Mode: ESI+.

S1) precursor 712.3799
403.193 31 C17H32NaO9+
581.292 100
Annotation: Likely formula C36H55N3O10 ([M+Na]+, ion C36H55N3NaO10+). A better scan would help confirm this. Retention time: 535 s.

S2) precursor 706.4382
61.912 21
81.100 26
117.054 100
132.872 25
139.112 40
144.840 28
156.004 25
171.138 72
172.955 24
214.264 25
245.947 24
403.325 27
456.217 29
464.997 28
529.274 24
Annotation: Low-mass fragments fit 171.138 C10H19O2+, 139.112 C9H15O+, 117.054 C5H9O3+. Formula: undetermined. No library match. Retention time: 537 s.

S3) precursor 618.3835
250.882 3
302.829 3
302.860 3
335.220 11 C20H31O4+
359.201 5
391.159 5 C17H27O10+
391.246 3
407.301 3
431.223 3
470.361 3
515.315 8
540.278 4
541.283 5
557.156 9
558.664 4
569.331 100 C30H49O10+ loss of CH7NO
570.331 8
575.728 3
587.319 13
599.365 14 C31H53NO10+•
600.351 5
601.358 7 C31H53O11+ loss of NH3
616.341 3
Annotation: Likely formula C31H52O11 ([M+NH4]+, ion C31H56NO11+). A better scan would help confirm this. Retention time: 539 s.

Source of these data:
Species: Ostreopsis
Instrument: LTQ Orbitrap Elite
Extract: PPL solid phase extraction at pH 2
Method: HCD 25 fragmentation
Material: culture supernatant
Data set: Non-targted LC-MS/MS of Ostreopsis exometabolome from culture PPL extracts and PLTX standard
Tags: Ostreopsis, DOM, exometabolome
